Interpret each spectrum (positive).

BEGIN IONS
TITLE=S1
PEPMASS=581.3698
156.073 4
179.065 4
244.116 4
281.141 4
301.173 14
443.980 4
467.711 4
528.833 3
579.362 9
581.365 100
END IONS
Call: Ion formula probably C30H54NaO9+. This ion alone may not settle the call. It comes off at 325 s.

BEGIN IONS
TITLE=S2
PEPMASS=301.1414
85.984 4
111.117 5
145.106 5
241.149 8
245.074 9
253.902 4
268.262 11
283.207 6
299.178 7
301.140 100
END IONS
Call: Ion formula probably C16H22NaO4+. This ion alone may not settle the call. It comes off at 370 s.

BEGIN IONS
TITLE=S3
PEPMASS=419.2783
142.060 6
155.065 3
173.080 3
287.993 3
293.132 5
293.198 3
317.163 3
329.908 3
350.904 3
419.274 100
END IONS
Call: Composition C23H40NaO5+; not identified further. This ion alone may not settle the call. It comes off at 387 s.

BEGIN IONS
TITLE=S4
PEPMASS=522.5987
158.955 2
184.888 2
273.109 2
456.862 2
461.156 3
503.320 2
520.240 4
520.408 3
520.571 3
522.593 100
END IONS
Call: Ion formula probably C36H76N+. This scan alone may not settle the call. It comes off at 551 s.

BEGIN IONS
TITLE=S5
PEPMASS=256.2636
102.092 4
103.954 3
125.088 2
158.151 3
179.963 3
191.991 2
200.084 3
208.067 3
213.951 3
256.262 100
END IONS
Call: Ion formula probably C16H34NO+. It comes off at 464 s.

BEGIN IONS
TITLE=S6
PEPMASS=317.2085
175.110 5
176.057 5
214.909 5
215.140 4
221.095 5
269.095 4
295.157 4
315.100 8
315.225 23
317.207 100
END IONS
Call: Ion formula probably C20H29O3+. This scan alone may not settle the call. It comes off at 347 s.

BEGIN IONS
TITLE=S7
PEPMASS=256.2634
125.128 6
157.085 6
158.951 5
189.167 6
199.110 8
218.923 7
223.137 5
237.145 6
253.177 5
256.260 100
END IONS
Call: Ion formula probably C16H34NO+. Possibly formed in the source. It comes off at 567 s.

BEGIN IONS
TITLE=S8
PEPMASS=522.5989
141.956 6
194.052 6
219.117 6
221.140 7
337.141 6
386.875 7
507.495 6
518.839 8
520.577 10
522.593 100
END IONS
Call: Ion formula probably C36H76N+. This scan alone may not settle the call. It comes off at 518 s.

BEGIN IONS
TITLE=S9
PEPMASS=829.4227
313.150 6 C12H25O9+
353.128 5 C28H17+
415.235 10 C21H35O8+
417.227 8 C24H33O6+
421.161 5
437.191 100
438.194 22
439.198 7
453.164 14
535.288 6
END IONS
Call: Ion formula probably C48H61O12+. This ion alone may not settle the call. (p = 0.62). It comes off at 231 s.

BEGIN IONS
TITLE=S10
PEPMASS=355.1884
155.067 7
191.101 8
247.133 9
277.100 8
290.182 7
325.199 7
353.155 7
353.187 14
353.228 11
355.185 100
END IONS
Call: Ion formula probably C20H28NaO4+. This ion alone may not settle the call. It comes off at 188 s.

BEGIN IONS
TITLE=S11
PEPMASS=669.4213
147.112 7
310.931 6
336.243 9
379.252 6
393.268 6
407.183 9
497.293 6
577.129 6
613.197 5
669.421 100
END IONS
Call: Ion formula probably C34H62NaO11+. This ion alone may not settle the call. It comes off at 318 s.

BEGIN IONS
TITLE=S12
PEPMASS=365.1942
195.097 10 C9H16NaO3+ (loss of C9H14O3)
205.081 29 C10H14NaO3+ (loss of C8H16O3)
207.097 100 C10H16NaO3+ (loss of C8H14O3)
208.099 13
261.142 15
319.149 62 C16H24NaO5+ (loss of C2H6O)
331.186 29
363.154 10
363.210 11
365.192 24 precursor
END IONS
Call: C18H30NaO6+; most likely C18H30O6 as [M+Na]+. No structure assigned. This scan alone may not settle the call. (p = 0.89). It comes off at 204 s.

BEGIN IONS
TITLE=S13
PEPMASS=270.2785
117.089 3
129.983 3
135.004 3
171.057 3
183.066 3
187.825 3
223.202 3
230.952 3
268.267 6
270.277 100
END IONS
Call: Ion formula probably C17H36NO+. This scan alone may not settle the call. It comes off at 570 s.

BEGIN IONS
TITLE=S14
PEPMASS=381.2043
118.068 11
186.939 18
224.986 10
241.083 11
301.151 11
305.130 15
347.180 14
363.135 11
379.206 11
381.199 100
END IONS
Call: Composition C22H30NaO4+; not identified further. This ion alone may not settle the call. It comes off at 198 s.

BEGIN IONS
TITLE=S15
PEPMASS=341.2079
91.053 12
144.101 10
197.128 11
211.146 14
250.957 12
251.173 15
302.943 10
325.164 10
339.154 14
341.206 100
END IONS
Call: Ion formula probably C20H30NaO3+. This ion alone may not settle the call. It comes off at 357 s.

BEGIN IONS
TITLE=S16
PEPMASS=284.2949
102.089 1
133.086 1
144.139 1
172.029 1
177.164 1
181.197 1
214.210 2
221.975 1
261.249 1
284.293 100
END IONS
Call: Ion formula probably C18H38NO+. It comes off at 540 s.

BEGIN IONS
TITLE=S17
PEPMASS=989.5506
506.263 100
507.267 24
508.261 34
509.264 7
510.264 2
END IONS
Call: Ion formula probably C52H84Cl2N2NaO10+. (p = 0.57). It comes off at 380 s.
Candidates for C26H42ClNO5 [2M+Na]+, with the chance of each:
  Malyngamide I, CCCCCCCC(CC=CCCC(=O)N(C)CC(=CCl)C12OC1CC(O)C(C)C2=O)OC: 26%
  Malyngamide S, CCCCCC(CC=CCCC(=O)NCC(=CCl)C1C(=O)C(C)(C)C(=O)C(C)C1(C)O)OC: 3%
  not listed: 71%

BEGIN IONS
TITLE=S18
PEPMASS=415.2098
185.110 19
186.051 10
219.097 100 C11H16NaO3+ (loss of C11H16O3)
220.104 18
221.105 10
253.102 23 C11H18NaO5+ (loss of C11H14O)
254.102 10
290.128 10
413.209 10
415.207 14 precursor
END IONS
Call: Composition C22H32NaO6+; not identified further. This scan alone may not settle the call. (p = 0.96). It comes off at 165 s.

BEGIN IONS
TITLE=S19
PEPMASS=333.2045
115.111 5 C7H15O+
205.118 7 C11H18NaO2+ (loss of C7H12O2)
209.112 6
221.109 6
245.154 6
246.157 100
247.161 23
278.145 14
316.193 7
333.201 29 precursor
END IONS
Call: C18H30NaO4+; most likely C18H30O4 as [M+Na]+. No structure assigned. This scan alone may not settle the call. (p = 0.76). It comes off at 292 s.

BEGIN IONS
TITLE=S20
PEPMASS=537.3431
133.111 5
160.072 4
279.192 100 C15H28NaO3+
280.194 23
281.196 7
362.079 4
534.219 5
534.336 4
535.375 5
537.339 67 precursor
END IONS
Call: Ion formula probably C28H50NaO8+. This scan alone may not settle the call. (p = 0.68). It comes off at 326 s.
Candidates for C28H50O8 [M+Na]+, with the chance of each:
  CC(C)(C)CC(C)(C)c1ccc(OCCOCCOCCOCCOCCOCCOCCO)cc1: 24%
  not listed: 76%

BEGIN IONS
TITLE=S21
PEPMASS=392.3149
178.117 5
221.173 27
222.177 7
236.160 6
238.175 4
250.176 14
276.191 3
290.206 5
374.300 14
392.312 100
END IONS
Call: Ion formula probably C24H42NO3+. This scan alone may not settle the call. It comes off at 446 s.

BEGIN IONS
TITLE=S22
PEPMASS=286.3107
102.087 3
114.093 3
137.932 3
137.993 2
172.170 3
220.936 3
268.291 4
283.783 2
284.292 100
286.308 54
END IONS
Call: Composition C18H40NO+; not identified further. This scan alone may not settle the call. Some main peaks are unassigned, so the spectrum may be mixed. It comes off at 537 s.

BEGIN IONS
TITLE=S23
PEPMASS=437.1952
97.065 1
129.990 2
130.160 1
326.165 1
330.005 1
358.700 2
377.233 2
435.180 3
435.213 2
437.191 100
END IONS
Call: Ion formula probably C24H30NaO6+. This ion alone may not settle the call. It comes off at 224 s.

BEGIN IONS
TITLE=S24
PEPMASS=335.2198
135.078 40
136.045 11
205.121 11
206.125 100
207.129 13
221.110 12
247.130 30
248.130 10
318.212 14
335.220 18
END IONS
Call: Composition C18H32NaO4+; not identified further. This scan alone may not settle the call. Some main peaks are unassigned, so the spectrum may be mixed. It comes off at 341 s.

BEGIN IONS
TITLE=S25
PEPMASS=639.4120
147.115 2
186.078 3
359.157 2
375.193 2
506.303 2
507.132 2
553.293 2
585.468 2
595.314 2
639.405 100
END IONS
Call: Ion formula probably C33H60NaO10+. This ion alone may not settle the call. It comes off at 375 s.

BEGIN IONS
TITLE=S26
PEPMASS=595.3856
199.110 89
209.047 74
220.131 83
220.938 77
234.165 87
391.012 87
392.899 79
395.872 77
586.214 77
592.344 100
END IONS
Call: Ion formula probably C31H56NaO9+. This ion alone may not settle the call. It comes off at 372 s.

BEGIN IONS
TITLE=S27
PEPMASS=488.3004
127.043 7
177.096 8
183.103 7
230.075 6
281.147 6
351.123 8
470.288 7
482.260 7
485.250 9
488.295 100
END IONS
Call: Ion formula probably C26H43NNaO6+. This scan alone may not settle the call. It comes off at 181 s.

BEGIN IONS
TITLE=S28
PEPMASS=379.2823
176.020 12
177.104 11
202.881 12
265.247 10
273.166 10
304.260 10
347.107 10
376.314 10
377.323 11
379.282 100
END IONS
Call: Composition C21H40NaO4+; not identified further. This ion alone may not settle the call. It comes off at 490 s.

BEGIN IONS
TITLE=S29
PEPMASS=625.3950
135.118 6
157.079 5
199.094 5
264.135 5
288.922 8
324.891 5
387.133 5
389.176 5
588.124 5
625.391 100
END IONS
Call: Ion formula probably C32H58NaO10+. This ion alone may not settle the call. It comes off at 321 s.

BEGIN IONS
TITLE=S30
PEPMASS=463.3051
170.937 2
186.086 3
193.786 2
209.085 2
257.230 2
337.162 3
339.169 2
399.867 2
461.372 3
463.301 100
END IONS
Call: Ion formula probably C25H44NaO6+. This ion alone may not settle the call. It comes off at 385 s.

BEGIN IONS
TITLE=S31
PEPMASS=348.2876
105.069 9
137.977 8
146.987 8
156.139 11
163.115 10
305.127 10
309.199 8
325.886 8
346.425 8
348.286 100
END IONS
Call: Ion formula probably C22H38NO2+. This scan alone may not settle the call. It comes off at 417 s.

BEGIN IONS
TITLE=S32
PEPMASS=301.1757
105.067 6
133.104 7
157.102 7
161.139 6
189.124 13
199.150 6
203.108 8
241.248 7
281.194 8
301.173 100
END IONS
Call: Ion formula probably C14H25N2O5+. This spectrum alone may not be enough to confirm it. It comes off at 326 s.

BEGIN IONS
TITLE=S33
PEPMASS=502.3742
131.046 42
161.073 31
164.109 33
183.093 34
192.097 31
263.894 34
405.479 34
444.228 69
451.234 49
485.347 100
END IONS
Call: Ion formula probably C27H52NO7+. This ion alone may not settle the call. Some main peaks are unassigned, so the spectrum may be mixed. It comes off at 385 s.

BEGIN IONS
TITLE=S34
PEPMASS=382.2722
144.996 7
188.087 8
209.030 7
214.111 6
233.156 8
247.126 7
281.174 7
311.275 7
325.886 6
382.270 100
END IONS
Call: Composition C23H37NNaO2+; not identified further. This ion alone may not settle the call. It comes off at 411 s.

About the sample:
Species: Cyanobacteria
MS platform: maXis
Preparation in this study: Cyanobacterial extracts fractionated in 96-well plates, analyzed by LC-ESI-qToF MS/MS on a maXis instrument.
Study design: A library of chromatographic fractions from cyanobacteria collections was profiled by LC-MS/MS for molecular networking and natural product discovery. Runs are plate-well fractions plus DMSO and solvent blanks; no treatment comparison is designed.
Method: LC-ESI-qToF MS/MS, maXis
Data set: Cyanobacteria
MassIVE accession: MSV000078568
